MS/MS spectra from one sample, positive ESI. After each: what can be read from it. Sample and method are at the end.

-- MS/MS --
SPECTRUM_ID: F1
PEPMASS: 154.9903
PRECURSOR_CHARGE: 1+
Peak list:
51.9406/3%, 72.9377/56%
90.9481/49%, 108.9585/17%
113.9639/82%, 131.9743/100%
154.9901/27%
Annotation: Likely inorganic or metal-containing ion. Estimated probability 0.80. RT = 382 s

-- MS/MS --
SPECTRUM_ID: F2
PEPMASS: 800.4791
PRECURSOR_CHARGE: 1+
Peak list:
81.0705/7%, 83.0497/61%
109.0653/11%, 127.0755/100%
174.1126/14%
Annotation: Tentatively CCCCCC(=O)OC1(C)CC(OC2C(C)OC(OC3C(CC=O)CC(C)C(O)C=CC=CCC(C)OC(=O)CC(O)C3OC)C(O)C2N(C)C)OC(C)C1O or a related isomer (C41H69NO14, [M+H]+). Estimated probability 0.52. RT = 382 s.
Structure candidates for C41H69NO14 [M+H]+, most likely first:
- Leucomycin A13, CCCCCC(=O)OC1C(C)OC(OC2C(C)OC(OC3C(CC=O)CC(C)C(O)C=CC=CCC(C)OC(=O)CC(O)C3OC)C(O)C2N(C)C)CC1(C)O, p=0.19
- CCC(=O)OC1CC(=O)OC(C)CC=CC=CC(O)C(C)CC(CC)C(OC2OC(C)C(OC3CC(C)(O)C(OC(=O)CC)C(C)O3)C(N(C)C)C2O)C1OC, p=0.06
- CCCCCC(=O)OC1(C)CC(OC2C(C)OC(OC3C(CC=O)CC(C)C(O)C=CC=CCC(C)OC(=O)CC(O)C3OC)C(O)C2N(C)C)OC(C)C1O, p=0.03
- none of these, p=0.72
Annotated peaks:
- 81.0705 C6H9+
- 83.0497 C5H7O+
- 109.0653 C7H9O+
- 127.0755 C7H11O2+
- 174.1126 C8H16NO3+

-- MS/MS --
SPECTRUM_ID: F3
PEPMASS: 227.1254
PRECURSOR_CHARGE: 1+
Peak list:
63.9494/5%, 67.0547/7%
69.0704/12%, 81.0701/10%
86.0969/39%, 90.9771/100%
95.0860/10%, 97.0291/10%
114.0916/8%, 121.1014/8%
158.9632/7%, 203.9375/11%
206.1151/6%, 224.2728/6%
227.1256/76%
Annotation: Likely inorganic or metal-containing ion. A better scan would help confirm this. Estimated probability 0.78. RT = 383 s

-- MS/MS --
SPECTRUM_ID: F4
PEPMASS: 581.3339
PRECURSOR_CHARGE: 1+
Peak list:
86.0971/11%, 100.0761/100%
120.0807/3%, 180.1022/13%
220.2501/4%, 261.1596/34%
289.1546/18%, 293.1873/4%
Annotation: [M+H]+ of C32H44N4O6; probably COC(=O)C(Cc1ccccc1)NC(=O)C(CC(C)C)NC(=O)C(CCc1ccccc1)NC(=O)CN1CCOCC1 or a near isomer. Estimated probability 0.75. RT = 384 s.
Structure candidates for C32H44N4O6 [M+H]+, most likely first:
- COC(=O)C(Cc1ccccc1)NC(=O)C(CC(C)C)NC(=O)C(CCc1ccccc1)NC(=O)CN1CCOCC1, p=0.75
- none of these, p=0.25
Annotated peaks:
- 86.0971 C5H12N+
- 100.0761 C5H10NO+
- 180.1022 C10H14NO2+
- 261.1596 C15H21N2O2+
- 289.1546 C16H21N2O3+
- 293.1873 C16H25N2O3+

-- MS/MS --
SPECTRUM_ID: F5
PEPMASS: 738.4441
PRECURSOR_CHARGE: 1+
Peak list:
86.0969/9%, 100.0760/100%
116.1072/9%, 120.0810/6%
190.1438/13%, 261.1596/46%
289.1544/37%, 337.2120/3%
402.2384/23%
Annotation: [M+H]+ of C40H59N5O8; probably CC(C)CC(NC(=O)C(CCc1ccccc1)NC(=O)CN1CCOCC1)C(=O)NC(Cc1ccccc1)C(=O)NC(CC(C)C)C(=O)C(C)(O)CO or a near isomer. Estimated probability 0.74. RT = 385 s.
Structure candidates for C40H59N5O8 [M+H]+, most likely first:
- CC(C)CC(NC(=O)C(CCc1ccccc1)NC(=O)CN1CCOCC1)C(=O)NC(Cc1ccccc1)C(=O)NC(CC(C)C)C(=O)C(C)(O)CO, p=0.74
- none of these, p=0.26
Annotated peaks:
- 86.0969 C5H12N+
- 100.0760 C5H10NO+
- 116.1072 C6H14NO+
- 120.0810 C8H10N+
- 190.1438 C9H20NO3+
- 261.1596 C15H21N2O2+
- 289.1544 C16H21N2O3+
- 402.2384 C22H32N3O4+

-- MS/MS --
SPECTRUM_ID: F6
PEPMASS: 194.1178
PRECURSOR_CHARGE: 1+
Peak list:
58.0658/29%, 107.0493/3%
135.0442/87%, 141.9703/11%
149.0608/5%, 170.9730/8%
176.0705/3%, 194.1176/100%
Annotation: Likely formula C11H15NO2 ([M+H]+, ion C11H16NO2+). A better scan would help confirm this. Estimated probability 0.86. RT = 389 s.
Annotated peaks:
- 58.0658 C3H8N+
- 135.0442 C8H7O2+
- 149.0608 C9H9O2+
- 194.1176 C11H16NO2+ precursor

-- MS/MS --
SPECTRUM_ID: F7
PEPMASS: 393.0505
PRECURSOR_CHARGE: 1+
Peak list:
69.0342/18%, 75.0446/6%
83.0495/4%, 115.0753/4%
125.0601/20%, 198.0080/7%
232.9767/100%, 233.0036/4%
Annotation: Likely formula C16H18Cl2O7 ([M+H]+, ion C16H19Cl2O7+). Estimated probability 0.87. RT = 389 s.
Structure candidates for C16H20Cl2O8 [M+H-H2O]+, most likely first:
- CCc1c(Cl)c(O)c(Cl)c(O)c1C(=O)OC1C(C)OC(O)C(OC)C1O, p=0.09
- CCc1c(Cl)c(O)c(Cl)c(O)c1C(=O)OC1C(O)C(C)OC(O)C1OC, p=0.05
- none of these, p=0.86
Annotated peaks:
- 69.0342 C4H5O+
- 75.0446 C3H7O2+
- 115.0753 C6H11O2+
- 125.0601 C7H9O2+
- 232.9767 C9H7Cl2O3+

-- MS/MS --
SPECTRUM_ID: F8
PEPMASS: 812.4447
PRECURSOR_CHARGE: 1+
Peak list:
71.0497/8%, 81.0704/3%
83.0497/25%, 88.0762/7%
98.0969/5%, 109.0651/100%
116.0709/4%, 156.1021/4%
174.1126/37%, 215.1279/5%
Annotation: Tentatively Midecamycin A3, CCC(=O)OC1CC(=O)OC(C)CC=CC=CC(=O)C(C)CC(CC=O)C(OC2OC(C)C(OC3CC(C)(O)C(OC(=O)CC)C(C)O3)C(N(C)C)C2O)C1OC or a related isomer (C41H65NO15, [M+H]+). Estimated probability 0.52. RT = 390 s.
Annotated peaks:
- 71.0497 C4H7O+
- 83.0497 C5H7O+
- 88.0762 C4H10NO+
- 98.0969 C6H12N+
- 109.0651 C7H9O+
- 156.1021 C8H14NO2+
- 174.1126 C8H16NO3+
- 215.1279 C11H19O4+

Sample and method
MS platform: Q Exactive HF
Preparation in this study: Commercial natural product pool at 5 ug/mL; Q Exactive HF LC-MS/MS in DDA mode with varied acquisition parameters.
Method: DDA, AGC target 1E6
Material: commercial natural products pool
Dose: 5 ug/mL
Study: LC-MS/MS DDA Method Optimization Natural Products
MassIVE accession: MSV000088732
